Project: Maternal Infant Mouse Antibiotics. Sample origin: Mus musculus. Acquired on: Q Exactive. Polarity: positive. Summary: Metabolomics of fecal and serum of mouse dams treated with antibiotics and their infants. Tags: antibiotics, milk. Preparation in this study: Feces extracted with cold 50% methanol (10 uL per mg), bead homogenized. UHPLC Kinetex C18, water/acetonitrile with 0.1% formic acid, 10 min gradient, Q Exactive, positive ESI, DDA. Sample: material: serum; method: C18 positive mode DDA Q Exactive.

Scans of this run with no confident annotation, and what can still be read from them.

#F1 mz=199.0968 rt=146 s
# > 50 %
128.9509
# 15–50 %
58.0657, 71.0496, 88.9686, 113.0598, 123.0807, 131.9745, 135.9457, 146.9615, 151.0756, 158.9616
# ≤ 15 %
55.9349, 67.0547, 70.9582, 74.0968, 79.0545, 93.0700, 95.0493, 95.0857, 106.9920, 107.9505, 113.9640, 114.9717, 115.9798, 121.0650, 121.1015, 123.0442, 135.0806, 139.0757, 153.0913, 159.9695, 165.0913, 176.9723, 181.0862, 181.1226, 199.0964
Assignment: Likely formula C10H14O4 ([M+H]+, ion C10H15O4+). Some main peaks are unassigned, so the spectrum may be mixed.

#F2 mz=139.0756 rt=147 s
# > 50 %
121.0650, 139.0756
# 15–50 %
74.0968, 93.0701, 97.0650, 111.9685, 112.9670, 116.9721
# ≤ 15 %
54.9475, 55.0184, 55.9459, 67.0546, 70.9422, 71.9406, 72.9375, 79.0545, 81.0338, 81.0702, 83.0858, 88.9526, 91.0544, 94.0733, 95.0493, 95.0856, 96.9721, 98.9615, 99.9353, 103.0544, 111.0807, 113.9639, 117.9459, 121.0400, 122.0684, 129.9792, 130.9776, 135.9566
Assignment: Likely formula C8H10O2 ([M+H]+, ion C8H11O2+).
Peak formulas, by exact mass: 139.0756 C8H11O2+ (precursor) | 121.0650 C8H9O+ (loss of H2O) | 111.0807 C7H11O+ (loss of CO) | 103.0544 C8H7+ (loss of 2 H2O) | 97.0650 C6H9O+ (loss of C2H2O) | 95.0856 C7H11+ (loss of CO2) | 95.0493 C6H7O+ (loss of C2H4O) | 93.0701 C7H9+ (loss of CH2O2) | 91.0544 C7H7+ (loss of CH4O2) | 81.0702 C6H9+ (loss of C2H2O2) | 81.0338 C5H5O+ (loss of C3H6O) | 79.0545 C6H7+ (loss of C2H4O2) | 67.0546 C5H7+ (loss of C3H4O2)

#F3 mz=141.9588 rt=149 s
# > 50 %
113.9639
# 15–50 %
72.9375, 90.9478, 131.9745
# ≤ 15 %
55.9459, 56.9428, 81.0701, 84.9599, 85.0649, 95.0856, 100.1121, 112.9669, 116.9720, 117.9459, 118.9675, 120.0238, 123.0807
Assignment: Reads as inorganic or metal-containing ion.

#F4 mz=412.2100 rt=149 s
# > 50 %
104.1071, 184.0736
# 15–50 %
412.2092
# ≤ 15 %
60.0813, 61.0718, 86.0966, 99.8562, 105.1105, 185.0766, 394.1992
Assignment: Tentatively the lipid LPC 9:1;O (C17H34NO8P, [M+H]+).
Peak formulas, by exact mass: 412.2092 C17H35NO8P+ (precursor) | 184.0736 C5H15NO4P+ | 104.1071 C5H14NO+ | 86.0966 C5H12N+ | 60.0813 C3H10N+

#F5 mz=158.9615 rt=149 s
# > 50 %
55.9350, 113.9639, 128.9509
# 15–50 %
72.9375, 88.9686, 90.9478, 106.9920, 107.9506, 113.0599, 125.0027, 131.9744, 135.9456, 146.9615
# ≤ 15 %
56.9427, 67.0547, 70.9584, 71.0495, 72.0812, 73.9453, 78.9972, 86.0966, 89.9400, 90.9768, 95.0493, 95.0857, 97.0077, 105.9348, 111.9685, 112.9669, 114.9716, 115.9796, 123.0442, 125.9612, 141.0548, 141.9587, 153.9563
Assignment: Reads as inorganic or metal-containing ion.

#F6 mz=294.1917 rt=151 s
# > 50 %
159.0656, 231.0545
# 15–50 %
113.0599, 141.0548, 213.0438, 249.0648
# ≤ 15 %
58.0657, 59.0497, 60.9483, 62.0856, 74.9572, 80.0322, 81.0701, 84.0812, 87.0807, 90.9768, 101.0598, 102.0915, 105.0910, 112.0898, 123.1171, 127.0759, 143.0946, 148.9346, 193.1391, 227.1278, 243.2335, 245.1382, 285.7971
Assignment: Reads as inorganic or metal-containing ion. A better scan would help confirm this.

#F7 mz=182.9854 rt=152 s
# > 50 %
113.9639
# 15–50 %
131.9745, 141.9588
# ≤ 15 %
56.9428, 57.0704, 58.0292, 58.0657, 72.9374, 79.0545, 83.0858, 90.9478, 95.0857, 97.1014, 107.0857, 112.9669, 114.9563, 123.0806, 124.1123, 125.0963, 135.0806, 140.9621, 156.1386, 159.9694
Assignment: Reads as inorganic or metal-containing ion.

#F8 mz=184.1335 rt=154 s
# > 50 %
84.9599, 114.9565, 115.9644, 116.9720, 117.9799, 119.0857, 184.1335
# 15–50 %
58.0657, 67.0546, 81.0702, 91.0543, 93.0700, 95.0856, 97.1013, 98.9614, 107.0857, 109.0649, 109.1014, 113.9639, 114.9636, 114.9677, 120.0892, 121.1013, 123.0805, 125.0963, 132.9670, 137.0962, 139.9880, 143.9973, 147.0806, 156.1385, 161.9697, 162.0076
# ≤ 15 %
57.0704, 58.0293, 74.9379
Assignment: Ion formula probably C10H18NO2+. Some main peaks are unassigned, so the spectrum may be mixed.

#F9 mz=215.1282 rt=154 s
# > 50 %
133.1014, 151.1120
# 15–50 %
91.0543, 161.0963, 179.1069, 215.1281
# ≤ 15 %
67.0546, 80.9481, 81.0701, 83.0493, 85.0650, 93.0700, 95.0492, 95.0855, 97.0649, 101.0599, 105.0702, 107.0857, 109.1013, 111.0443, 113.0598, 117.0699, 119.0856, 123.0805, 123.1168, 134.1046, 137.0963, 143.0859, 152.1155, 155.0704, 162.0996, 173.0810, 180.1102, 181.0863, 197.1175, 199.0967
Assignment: Tentatively the lipid FA 11:2;O2 (C11H18O4, [M+H]+).
Peak formulas, by exact mass: 215.1281 C11H19O4+ (precursor) | 199.0967 C10H15O4+ (loss of CH4) | 197.1175 C11H17O3+ (loss of H2O) | 179.1069 C11H15O2+ (loss of 2 H2O) | 173.0810 C8H13O4+ (loss of C3H6) | 161.0963 C11H13O+ (loss of 3 H2O) | 155.0704 C8H11O3+ (loss of C3H8O) | 151.1120 C10H15O+ (loss of CH2O2 + H2O) | 143.0859 C11H11+ (loss of H8O4) | 137.0963 C9H13O+ (loss of C2H6O3) | 133.1014 C10H13+ (loss of CH6O4) | 117.0699 C9H9+ (loss of C2H10O4) | 109.1013 C8H13+ (loss of C3H6O4) | 107.0857 C8H11+ (loss of C3H8O4) | 91.0543 C7H7+ (loss of C4H12O4) | 85.0650 C5H9O+ (loss of C6H10O3) | 83.0493 C5H7O+ (loss of C6H12O3) | 81.0701 C6H9+ (loss of C5H10O4) | 67.0546 C5H7+ (loss of C6H12O4)

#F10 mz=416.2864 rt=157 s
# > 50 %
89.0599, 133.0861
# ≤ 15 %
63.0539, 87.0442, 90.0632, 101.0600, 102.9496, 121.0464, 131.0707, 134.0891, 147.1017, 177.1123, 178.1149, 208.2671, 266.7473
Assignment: Likely formula C18H38O9 ([M+NH4]+, ion C18H42NO9+). Class: Organooxygen compounds.
Peak formulas, by exact mass: 177.1123 C8H17O4+ | 147.1017 C7H15O3+ | 133.0861 C6H13O3+ | 131.0707 C6H11O3+ | 101.0600 C5H9O2+ | 89.0599 C4H9O2+ | 87.0442 C4H7O2+
Structure candidates for C18H38O9 [M+NH4]+, most likely first: 3,6,9,12,15,18,21,24-octaoxahexacosan-1-ol, CCOCCOCCOCCOCCOCCOCCOCCOCCO 0.41 | other 0.59

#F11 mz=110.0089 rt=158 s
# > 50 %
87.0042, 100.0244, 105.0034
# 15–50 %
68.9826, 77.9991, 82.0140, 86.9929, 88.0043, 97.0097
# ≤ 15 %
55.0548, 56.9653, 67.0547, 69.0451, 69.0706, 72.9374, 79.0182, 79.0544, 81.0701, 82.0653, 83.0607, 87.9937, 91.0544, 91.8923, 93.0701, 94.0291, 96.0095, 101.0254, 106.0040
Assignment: Likely magnesium adduct ion: MgC3H4NO2+.

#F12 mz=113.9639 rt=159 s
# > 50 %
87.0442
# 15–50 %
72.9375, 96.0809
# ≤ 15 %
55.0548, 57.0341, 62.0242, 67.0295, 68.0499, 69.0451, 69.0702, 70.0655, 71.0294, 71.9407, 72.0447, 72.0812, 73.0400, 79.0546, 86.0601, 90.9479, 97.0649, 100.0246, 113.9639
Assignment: Likely iron adduct ion: FeC2H4NO+. A better scan would help confirm this.

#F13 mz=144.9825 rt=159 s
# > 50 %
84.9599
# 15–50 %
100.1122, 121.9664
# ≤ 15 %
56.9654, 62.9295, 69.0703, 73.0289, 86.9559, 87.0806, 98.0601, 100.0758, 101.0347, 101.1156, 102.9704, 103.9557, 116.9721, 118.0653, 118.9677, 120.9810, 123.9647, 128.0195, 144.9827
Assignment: Reads as inorganic or metal-containing ion.

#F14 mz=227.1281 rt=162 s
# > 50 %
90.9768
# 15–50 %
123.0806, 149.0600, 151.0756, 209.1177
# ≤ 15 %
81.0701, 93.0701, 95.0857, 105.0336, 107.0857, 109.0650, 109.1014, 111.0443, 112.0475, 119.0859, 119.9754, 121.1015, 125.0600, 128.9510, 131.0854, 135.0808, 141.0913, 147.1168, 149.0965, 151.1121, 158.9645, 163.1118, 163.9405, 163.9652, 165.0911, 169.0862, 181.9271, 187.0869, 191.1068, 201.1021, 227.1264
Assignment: Likely formula C12H18O4 ([M+H]+, ion C12H19O4+).
Peak formulas, by exact mass: 227.1264 C12H19O4+ (precursor) | 209.1177 C12H17O3+ (loss of H2O) | 191.1068 C12H15O2+ (loss of 2 H2O) | 169.0862 C9H13O3+ (loss of C3H6O) | 165.0911 C10H13O2+ (loss of C2H6O2) | 163.1118 C11H15O+ (loss of CH2O2 + H2O) | 151.1121 C10H15O+ (loss of C2H4O3) | 151.0756 C9H11O2+ (loss of C3H8O2) | 149.0965 C10H13O+ (loss of C2H6O3) | 149.0600 C9H9O2+ (loss of C3H10O2) | 141.0913 C8H13O2+ (loss of C4H6O2) | 131.0854 C10H11+ (loss of C2H8O4) | 125.0600 C7H9O2+ (loss of C5H10O2) | 123.0806 C8H11O+ (loss of C4H8O3) | 121.1015 C9H13+ (loss of C3H6O4) | 111.0443 C6H7O2+ (loss of C6H12O2) | 109.1014 C8H13+ (loss of C4H6O4) | 109.0650 C7H9O+ (loss of C5H10O3) | 107.0857 C8H11+ (loss of C4H8O4) | 105.0336 C7H5O+ (loss of C5H14O3) | 95.0857 C7H11+ (loss of C5H8O4) | 93.0701 C7H9+ (loss of C5H10O4) | 81.0701 C6H9+ (loss of C6H10O4)
Structure candidates for C12H18O4 [M+H]+, most likely first: bis(prop-2-enyl) hexanedioate, C=CCOC(=O)CCCCC(=O)OCC=C 0.10 | other 0.90

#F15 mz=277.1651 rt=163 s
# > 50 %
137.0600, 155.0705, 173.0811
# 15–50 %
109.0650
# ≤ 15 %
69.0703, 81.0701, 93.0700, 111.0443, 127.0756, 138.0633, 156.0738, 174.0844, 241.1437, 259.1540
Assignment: Ion formula probably C13H25O6+.
Peak formulas, by exact mass: 241.1437 C13H21O4+ (loss of 2 H2O) | 173.0811 C8H13O4+ (loss of C5H12O2) | 137.0600 C8H9O2+ (loss of C5H16O4) | 127.0756 C7H11O2+ (loss of C6H14O4) | 111.0443 C6H7O2+ (loss of C7H18O4) | 109.0650 C7H9O+ (loss of C6H16O5) | 81.0701 C6H9+ (loss of C7H16O6)

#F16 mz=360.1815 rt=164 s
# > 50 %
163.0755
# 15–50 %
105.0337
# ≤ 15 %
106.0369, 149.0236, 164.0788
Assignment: Tentatively Di(propylene glycol) dibenzoate, CC(COCC(C)OC(=O)c1ccccc1)OC(=O)c1ccccc1 (C20H22O5, [M+NH4]+). Class: Benzene and substituted derivatives.
Peak formulas, by exact mass: 163.0755 C10H11O2+ (loss of C10H15NO3) | 149.0236 C8H5O3+ | 105.0337 C7H5O+
Structure candidates for C20H22O5 [M+NH4]+, most likely first: Di(propylene glycol) dibenzoate, CC(COCC(C)OC(=O)c1ccccc1)OC(=O)c1ccccc1 0.63 | 2-(2-benzoyloxypropoxy)propyl benzoate, CC(COC(=O)c1ccccc1)OCC(C)OC(=O)c1ccccc1 0.14 | 2-(1-benzoyloxypropan-2-yloxy)propyl benzoate, CC(COC(=O)c1ccccc1)OC(C)COC(=O)c1ccccc1 0.06 | 3-(3-benzoyloxypropoxy)propyl benzoate, O=C(OCCCOCCCOC(=O)c1ccccc1)c1ccccc1 0.04 | other 0.13
